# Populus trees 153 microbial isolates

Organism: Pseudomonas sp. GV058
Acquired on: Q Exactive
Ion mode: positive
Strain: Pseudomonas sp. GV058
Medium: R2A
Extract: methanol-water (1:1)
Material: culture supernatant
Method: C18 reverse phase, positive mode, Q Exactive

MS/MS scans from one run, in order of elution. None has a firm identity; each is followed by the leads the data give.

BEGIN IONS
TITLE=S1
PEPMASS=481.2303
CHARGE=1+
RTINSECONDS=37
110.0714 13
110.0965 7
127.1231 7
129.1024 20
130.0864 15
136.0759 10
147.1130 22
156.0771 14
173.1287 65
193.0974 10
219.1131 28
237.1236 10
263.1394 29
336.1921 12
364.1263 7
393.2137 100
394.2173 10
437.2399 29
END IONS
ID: Losses from the precursor: CO2 to 437.2399. By mass alone: 173.1287 C8H17N2O2+, 156.0771 C6H10N3O2+, 147.1130 C6H15N2O2+, 136.0759 C8H10NO+, 130.0864 C6H12NO2+, 127.1231 C7H15N2+, 110.0965 C7H12N+, 110.0714 C5H8N3+. Formula candidates: C22H33N4O8+, score 0.08. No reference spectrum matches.

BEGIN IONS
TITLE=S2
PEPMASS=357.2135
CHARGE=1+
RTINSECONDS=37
129.1023 96
130.0863 10 C6H12NO2+
147.0765 6 C5H11N2O3+
147.1129 20 C6H15N2O2+
153.1387 23 C9H17N2+
181.1336 25 C10H17N2O+ (C6H12N2O4 lost)
183.1493 30 C10H19N2O+ (C6H10N2O4 lost)
209.1286 34 C11H17N2O2+ (C5H12N2O3 lost)
210.1322 7
211.1079 13 C10H15N2O3+ (C6H14N2O2 lost)
211.1442 13 C11H19N2O2+ (C5H10N2O3 lost)
222.1239 15 C11H16N3O2+ (C5H13NO3 lost)
240.1344 60 C11H18N3O3+ (C5H11NO2 lost)
258.1451 19 C11H20N3O4+ (C5H9NO lost)
259.1291 12 C11H19N2O5+ (C5H10N2 lost)
261.1448 6 C11H21N2O5+ (C5H8N2 lost)
339.2031 7 C16H27N4O4+ (H2O lost)
357.2137 100 C16H29N4O5+ (precursor)
END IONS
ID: C16H29N4O5+; most likely C16H28N4O5 as [M+H]+. No structure assigned. (p = 0.73)

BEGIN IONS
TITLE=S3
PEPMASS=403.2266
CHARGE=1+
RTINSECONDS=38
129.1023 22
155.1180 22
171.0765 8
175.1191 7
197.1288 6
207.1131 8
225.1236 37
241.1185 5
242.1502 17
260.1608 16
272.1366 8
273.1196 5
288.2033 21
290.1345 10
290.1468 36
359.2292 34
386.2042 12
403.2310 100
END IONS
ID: By mass alone: 171.0765 C7H11N2O3+, 155.1180 C8H15N2O+. No formula scored well. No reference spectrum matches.

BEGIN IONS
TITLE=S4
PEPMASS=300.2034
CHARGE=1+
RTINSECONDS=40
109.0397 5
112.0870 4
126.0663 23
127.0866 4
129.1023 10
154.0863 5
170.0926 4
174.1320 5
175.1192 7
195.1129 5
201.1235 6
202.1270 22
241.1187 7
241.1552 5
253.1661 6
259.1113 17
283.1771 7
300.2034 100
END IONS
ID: Losses from the precursor: NH3 to 283.1771. By mass alone: 170.0926 C7H12N3O2+, 127.0866 C6H11N2O+, 126.0663 C5H8N3O+, 112.0870 C5H10N3+, 109.0397 C5H5N2O+. No formula scored well. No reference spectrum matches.

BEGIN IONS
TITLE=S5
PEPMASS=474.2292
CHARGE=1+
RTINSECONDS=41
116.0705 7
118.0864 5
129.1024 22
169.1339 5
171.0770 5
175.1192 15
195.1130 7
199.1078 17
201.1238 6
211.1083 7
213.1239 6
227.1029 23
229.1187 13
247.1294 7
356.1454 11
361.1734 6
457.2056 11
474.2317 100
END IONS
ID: By mass alone: 171.0770 C7H11N2O3+, 169.1339 C9H17N2O+, 118.0864 C5H12NO2+, 116.0705 C5H10NO2+. Formula candidates: C18H32N7O8+, score 0.17. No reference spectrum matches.

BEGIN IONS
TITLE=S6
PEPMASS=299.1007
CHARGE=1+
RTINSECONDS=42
155.1180 13 C8H15N2O+ (CH5O6P lost)
172.0970 3
173.1286 25 C8H17N2O2+ (CH3O5P lost)
183.1129 4
201.1234 100 C9H17N2O3+ (H3PO4 lost)
202.1270 5
253.0950 4 C8H18N2O5P+ (CH2O2 lost)
259.1113 3
END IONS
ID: C9H20N2O7P+; most likely C9H19N2O7P as [M+H]+. No structure assigned. Likely class: Carboxylic acids and derivatives. (p = 0.85)

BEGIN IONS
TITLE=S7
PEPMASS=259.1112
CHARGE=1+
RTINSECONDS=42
112.1122 3 C7H14N+ (C4H5NO3S lost)
116.0529 4 C5H10NS+ (C6H9NO3 lost)
128.0706 7 C6H10NO2+ (C5H9NOS lost)
129.1023 4
130.0499 4 C5H8NO3+ (C6H11NS lost)
146.0450 3
146.0813 3 C6H12NO3+ (C5H7NS lost)
156.1021 24 C8H14NO2+ (C3H5NOS lost)
162.0585 19 C6H12NO2S+ (C5H7NO lost)
172.9524 8
175.1191 3
185.1108 5 C9H17N2S+ (C2H2O3 lost)
195.9683 5
203.0663 3
211.1079 8 C10H15N2O3+ (CH4S lost)
213.1232 4 C10H17N2O3+ (CH2S lost)
242.1500 3
259.1114 100 C11H19N2O3S+ (precursor)
END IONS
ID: Best ion formula, uncertain: C11H19N2O3S+. The call may need more than this one scan. (p = 0.61).
Structure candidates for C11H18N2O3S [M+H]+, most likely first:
0.33 COC(=O)CCCCC1SCC2NC(=O)NC21
0.67 none of these

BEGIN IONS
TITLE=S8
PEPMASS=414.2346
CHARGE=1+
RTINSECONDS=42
110.0713 6 C5H8N3+
129.1023 100
141.1018 5 C7H13N2O+
147.0766 25 C5H11N2O3+
155.0816 30 C7H11N2O2+
183.1494 12 C10H19N2O+
211.1434 5 C11H19N2O2+
226.1196 6 C10H16N3O3+ (C8H16N2O3 lost)
260.1605 8 C11H22N3O4+ (C7H10N2O2 lost)
265.1302 6 C12H17N4O3+ (C6H15NO3 lost)
268.1658 17 C13H22N3O3+ (C5H10N2O3 lost)
283.1401 20 C12H19N4O4+ (C6H13NO2 lost)
301.1505 11 C12H21N4O5+ (C6H11NO lost)
331.1290 14
371.2408 19
396.2252 7 C18H30N5O5+ (H2O lost)
397.2070 5 C18H29N4O6+ (NH3 lost)
414.2342 48 C18H32N5O6+ (precursor)
END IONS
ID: C18H32N5O6+; most likely C18H31N5O6 as [M+H]+. No structure assigned. (p = 0.82)

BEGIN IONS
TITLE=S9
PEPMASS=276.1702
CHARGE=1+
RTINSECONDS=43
113.9638 6
120.0809 7 C8H10N+ (C7H12N2O2 lost)
129.1023 9
132.1021 5 C6H14NO2+ (C9H8N2 lost)
138.0551 25 C7H8NO2+ (C8H14N2 lost)
144.0657 5
168.0657 6
175.0868 7 C10H11N2O+ (C5H11NO lost)
186.0763 4
189.1235 4
193.9302 17
211.9308 5
211.9406 16
231.1494 9 C14H19N2O+ (CH3NO lost)
235.1078 4
259.1444 100 C15H19N2O2+ (NH3 lost)
260.1479 8
276.1710 69 C15H22N3O2+ (precursor)
END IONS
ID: Best ion formula, uncertain: C15H22N3O2+. (p = 0.61).
Structure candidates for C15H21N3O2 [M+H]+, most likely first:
0.28 3-(4-aminobutyl)-6-benzylpiperazine-2,5-dione, NCCCCC1NC(=O)C(Cc2ccccc2)NC1=O
0.72 none of these

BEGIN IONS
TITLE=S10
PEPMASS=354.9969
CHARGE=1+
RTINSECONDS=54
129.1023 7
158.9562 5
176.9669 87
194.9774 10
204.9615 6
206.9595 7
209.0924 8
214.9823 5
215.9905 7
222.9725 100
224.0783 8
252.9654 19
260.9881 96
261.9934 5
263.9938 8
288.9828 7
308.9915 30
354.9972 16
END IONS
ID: Losses from the precursor: CH2O2 to 308.9915. Formula candidates: C10H11O12S+, score 0.21. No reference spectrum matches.

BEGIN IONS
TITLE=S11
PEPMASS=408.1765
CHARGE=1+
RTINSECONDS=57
102.0550 8 C4H8NO2+
129.1023 23
130.0500 9 C5H8NO3+
136.0758 10 C8H10NO+
147.0765 10 C5H11N2O3+
148.0604 10 C5H10NO4+
159.0917 6 C10H11N2+
182.0814 10 C9H12NO3+
199.1078 100 C9H15N2O3+
200.1115 5
202.0864 11 C12H12NO2+
227.1028 82 C10H15N2O4+ (C9H11NO3 lost)
245.1135 23 C10H17N2O5+ (C9H9NO2 lost)
247.1080 8 C13H15N2O3+ (C6H11NO4 lost)
261.0876 22 C13H13N2O4+ (C6H13NO3 lost)
293.1134 45 C14H17N2O5+ (C5H9NO2 lost)
351.1894 11
408.1772 21 C19H26N3O7+ (precursor)
END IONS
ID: Tentatively Pro-Glu-Tyr, O=C(O)CCC(NC(=O)C1CCCN1)C(=O)NC(Cc1ccc(O)cc1)C(=O)O or a related isomer (C19H25N3O7, [M+H]+). (p = 0.52).
Structure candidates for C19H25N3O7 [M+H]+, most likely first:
0.30 Pro-Glu-Tyr, O=C(O)CCC(NC(=O)C1CCCN1)C(=O)NC(Cc1ccc(O)cc1)C(=O)O
0.70 none of these

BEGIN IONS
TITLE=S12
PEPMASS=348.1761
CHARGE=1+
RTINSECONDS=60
129.1024 10
132.1021 14 C6H14NO2+
136.0619 100
152.0569 17
171.0766 15 C7H11N2O3+ (C7H15NO4 lost)
189.0871 24 C7H13N2O4+ (C7H13NO3 lost)
199.0714 11 C8H11N2O4+ (C6H15NO3 lost)
201.1235 24 C9H17N2O3+ (C5H9NO4 lost)
217.0822 40 C8H13N2O5+ (C6H13NO2 lost)
229.1186 6 C10H17N2O4+ (C4H9NO3 lost)
247.1291 67 C10H19N2O5+ (C4H7NO2 lost)
248.1325 6
251.1006 20
257.1497 13 C12H21N2O4+ (C2H5NO3 lost)
285.0760 22
303.0862 8
330.1667 8 C14H24N3O6+ (H2O lost)
348.1768 14 C14H26N3O7+ (precursor)
END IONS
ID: C14H26N3O7+; most likely C14H25N3O7 as [M+H]+. No structure assigned. (p = 0.96)

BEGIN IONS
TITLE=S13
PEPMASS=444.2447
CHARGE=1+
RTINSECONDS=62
129.1023 45
157.0974 8 C7H13N2O2+
171.0766 23 C7H11N2O3+
175.1079 10 C7H15N2O3+
185.0921 7 C8H13N2O3+
185.1286 12 C9H17N2O2+
189.0872 7 C7H13N2O4+
213.0871 12 C9H13N2O4+
213.1236 21 C10H17N2O3+
215.1393 8 C10H19N2O3+
242.1500 9 C11H20N3O3+
270.1450 48 C12H20N3O4+ (C7H14N2O3 lost)
341.2187 23 C16H29N4O4+ (C3H5NO3 lost)
345.1772 100 C14H25N4O6+ (C5H9NO lost)
346.1811 11
369.2138 12 C17H29N4O5+ (C2H5NO2 lost)
400.2562 8 C18H34N5O5+ (CO2 lost)
444.2451 41 C19H34N5O7+ (precursor)
END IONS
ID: C19H34N5O7+; most likely C19H33N5O7 as [M+H]+. No structure assigned. (p = 0.90)

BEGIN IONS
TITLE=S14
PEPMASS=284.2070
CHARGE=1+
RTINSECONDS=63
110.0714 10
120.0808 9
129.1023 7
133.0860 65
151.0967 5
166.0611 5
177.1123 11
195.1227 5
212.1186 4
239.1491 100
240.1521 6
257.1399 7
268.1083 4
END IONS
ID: Losses from the precursor: C2H7N to 239.1491. By mass alone: 151.0967 C6H15O4+, 110.0714 C5H8N3+. No formula scored well. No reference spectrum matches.

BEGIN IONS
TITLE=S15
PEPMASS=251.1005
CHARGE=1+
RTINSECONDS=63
110.0712 5
120.0807 3 C8H10N+ (C2H6NNaO4 lost)
123.0806 8 C8H11O+ (C2H5N2NaO3 lost)
129.1024 13
137.0458 4
152.0319 24 C5H7NNaO3+ (C5H9NO lost)
152.0567 4
175.1191 11
186.9674 4
187.1078 7 C8H15N2O3+ (C2HNaO lost)
187.9170 6
193.0840 4 C9H14NaO3+ (CH2N2O lost)
201.1233 4
205.0384 4
211.1442 16
227.9384 6
232.0605 4
251.1005 100 C10H16N2NaO4+ (precursor)
END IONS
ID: C10H16N2NaO4+; most likely C10H16N2O4 as [M+Na]+. No structure assigned. (p = 0.71)

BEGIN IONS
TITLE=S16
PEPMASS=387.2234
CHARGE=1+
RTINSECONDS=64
110.0715 7 C5H8N3+
110.0965 24 C7H12N+
118.0863 5 C5H12NO2+
127.0867 10 C6H11N2O+
127.1230 17 C7H15N2+
129.1023 17
155.0816 19 C7H11N2O2+
155.1180 41 C8H15N2O+
167.0816 9 C8H11N2O2+
195.1129 8 C10H15N2O2+ (C7H16N2O4 lost)
212.1396 11 C10H18N3O2+ (C7H13NO4 lost)
213.1237 6 C10H17N2O3+ (C7H14N2O3 lost)
215.1393 10 C10H19N2O3+ (C7H12N2O3 lost)
230.1501 17 C10H20N3O3+ (C7H11NO3 lost)
326.2078 57 C16H28N3O4+ (CH3NO2 lost)
343.2344 100 C16H31N4O4+ (CO2 lost)
344.2379 9
387.2229 45 C17H31N4O6+ (precursor)
END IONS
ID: C17H31N4O6+; most likely C17H30N4O6 as [M+H]+. No structure assigned. (p = 0.88)

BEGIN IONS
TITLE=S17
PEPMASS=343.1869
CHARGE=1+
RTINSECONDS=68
112.0506 4 C4H6N3O+
127.0867 10 C6H11N2O+
129.1023 4
153.0660 3 C7H9N2O2+ (C10H14N4 lost)
155.0816 17 C7H11N2O2+ (C10H12N4 lost)
183.1492 5 C10H19N2O+ (C7H4N4O lost)
199.1079 4
211.1079 8
227.1029 4
247.1290 3
268.1656 3
275.0149 22
283.1555 5 C16H19N4O+ (CH4N2O lost)
284.1396 34 C16H18N3O2+ (CH5N3 lost)
285.1433 4
303.0099 5
326.1610 15 C17H20N5O2+ (NH3 lost)
343.1879 100 C17H23N6O2+ (precursor)
END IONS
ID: C17H23N6O2+; most likely C17H22N6O2 as [M+H]+. No structure assigned. (p = 0.78).
Structure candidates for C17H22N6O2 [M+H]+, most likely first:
0.17 NC(N)=NCCCC1NC(=O)C(Cc2c[nH]c3ccccc23)NC1=O
0.83 none of these

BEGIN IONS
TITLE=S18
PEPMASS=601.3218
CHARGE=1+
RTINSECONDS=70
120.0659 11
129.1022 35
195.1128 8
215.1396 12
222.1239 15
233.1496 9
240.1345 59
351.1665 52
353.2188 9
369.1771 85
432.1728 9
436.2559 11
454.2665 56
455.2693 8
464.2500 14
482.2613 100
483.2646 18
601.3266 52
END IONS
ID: By mass alone: 120.0659 C4H10NO3+. No formula scored well. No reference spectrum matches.

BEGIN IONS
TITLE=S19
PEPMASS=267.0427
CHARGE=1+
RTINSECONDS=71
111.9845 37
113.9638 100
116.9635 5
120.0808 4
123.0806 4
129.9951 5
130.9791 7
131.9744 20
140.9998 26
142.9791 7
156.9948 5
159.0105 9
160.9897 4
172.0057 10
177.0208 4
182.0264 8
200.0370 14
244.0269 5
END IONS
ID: Probably not a sample metabolite as such: iron adduct ion, FeC10H15N2O3+. (p = 0.91)

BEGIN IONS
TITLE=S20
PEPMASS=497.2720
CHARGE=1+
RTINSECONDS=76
110.0715 7 C5H8N3+
120.0810 7 C8H10N+
127.0867 32 C6H11N2O+
129.1024 7
155.0816 70 C7H11N2O2+
169.1336 11 C9H17N2O+
187.1079 100 C8H15N2O3+
212.1033 8 C9H14N3O3+
215.1395 6 C10H19N2O3+
226.1553 12 C11H20N3O2+
236.1398 13 C12H18N3O2+
244.1294 96 C10H18N3O4+
254.1502 20 C12H20N3O3+
283.1766 17 C13H23N4O3+
311.1716 28 C14H23N4O4+ (C8H14N2O3 lost)
351.1177 7
369.1276 14 C14H19N5O7+•
497.2722 50 C22H37N6O7+ (precursor)
END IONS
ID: [M+H]+ of C22H36N6O7; probably CC(NC(=O)C1CCCN1C(=O)CNC(=O)C(NC(=O)C1CCCN1C(=O)CN)C(C)C)C(=O)O or a near isomer. Likely class: Polypeptides. (p = 0.74).
Structure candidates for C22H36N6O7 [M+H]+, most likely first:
0.74 CC(NC(=O)C1CCCN1C(=O)CNC(=O)C(NC(=O)C1CCCN1C(=O)CN)C(C)C)C(=O)O
0.26 none of these

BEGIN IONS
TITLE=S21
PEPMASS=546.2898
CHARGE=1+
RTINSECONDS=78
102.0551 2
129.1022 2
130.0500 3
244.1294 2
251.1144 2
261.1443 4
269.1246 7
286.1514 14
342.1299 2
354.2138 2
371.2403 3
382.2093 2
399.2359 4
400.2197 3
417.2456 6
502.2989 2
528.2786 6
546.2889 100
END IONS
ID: Losses from the precursor: H2O to 528.2786, CO2 to 502.2989. By mass alone: 130.0500 C5H8NO3+, 102.0551 C4H8NO2+. No formula scored well. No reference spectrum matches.

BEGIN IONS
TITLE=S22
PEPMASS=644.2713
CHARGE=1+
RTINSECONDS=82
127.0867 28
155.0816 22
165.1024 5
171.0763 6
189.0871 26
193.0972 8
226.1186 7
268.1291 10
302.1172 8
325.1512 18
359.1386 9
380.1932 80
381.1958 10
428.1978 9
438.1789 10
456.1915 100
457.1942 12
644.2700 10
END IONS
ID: By mass alone: 171.0763 C7H11N2O3+, 155.0816 C7H11N2O2+, 127.0867 C6H11N2O+. Formula candidates: C34H38N5O8+, score 0.11. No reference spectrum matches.

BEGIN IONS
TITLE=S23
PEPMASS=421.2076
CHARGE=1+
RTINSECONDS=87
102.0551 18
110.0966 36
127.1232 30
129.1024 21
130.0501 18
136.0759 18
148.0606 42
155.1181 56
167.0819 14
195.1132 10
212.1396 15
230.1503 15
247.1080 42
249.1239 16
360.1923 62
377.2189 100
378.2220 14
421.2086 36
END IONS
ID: Losses from the precursor: CO2 to 377.2189. By mass alone: 167.0819 C8H11N2O2+, 155.1181 C8H15N2O+, 148.0606 C5H10NO4+, 136.0759 C8H10NO+, 130.0501 C5H8NO3+, 127.1232 C7H15N2+, 110.0966 C7H12N+, 102.0551 C4H8NO2+. No formula scored well. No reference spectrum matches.

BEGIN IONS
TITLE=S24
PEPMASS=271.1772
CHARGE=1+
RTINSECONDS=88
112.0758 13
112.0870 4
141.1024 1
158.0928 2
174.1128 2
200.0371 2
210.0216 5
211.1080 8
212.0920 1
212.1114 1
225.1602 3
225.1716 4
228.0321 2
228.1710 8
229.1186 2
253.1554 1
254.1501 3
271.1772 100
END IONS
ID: Losses from the precursor: NH3 to 254.1501, HNCO to 228.1710, CH2O2 to 225.1716. Formula candidates: C12H23N4O3+, score 0.83. If right, neutral C12H22N4O3, [M+H]+. If C12H23N4O3+: fragment formulas: 254.1501 C12H20N3O3+, 228.1710 C11H22N3O2+, 225.1716 C11H21N4O+, 211.1080 C10H15N2O3+, 174.1128 C8H16NO3+, 158.0928 C6H12N3O2+, 141.1024 C7H13N2O+, 112.0870 C5H10N3+, 112.0758 C6H10NO+. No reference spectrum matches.

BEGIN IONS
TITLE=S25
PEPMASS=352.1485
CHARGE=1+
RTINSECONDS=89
102.0551 6 C4H8NO2+
110.0713 7 C5H8N3+
120.0809 25 C8H10N+
128.0319 39 C3H7NNaO3+
129.1023 25
131.0817 6 C5H11N2O2+
141.0660 10 C6H9N2O2+
144.1021 10 C7H14NO2+
159.0766 22 C6H11N2O3+ (C8H12NNaO3 lost)
166.0864 18 C9H12NO2+ (C5H11N2NaO4 lost)
187.0715 11 C7H11N2O4+ (C7H12NNaO2 lost)
189.0872 19 C7H13N2O4+ (C7H10NNaO2 lost)
219.1107 8 C10H16N2NaO2+ (C4H7NO4 lost)
235.1083 14 C12H15N2O3+ (C2H8NNaO3 lost)
247.1056 28 C11H16N2NaO3+ (C3H7NO3 lost)
265.1165 7 C11H18N2NaO4+ (C3H5NO2 lost)
334.1375 15 C14H21N3NaO5+ (H2O lost)
352.1481 100 C14H23N3NaO6+ (precursor)
END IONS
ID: Best ion formula, uncertain: C14H23N3NaO6+. Another ion of the same compound would help confirm this. (p = 0.54)
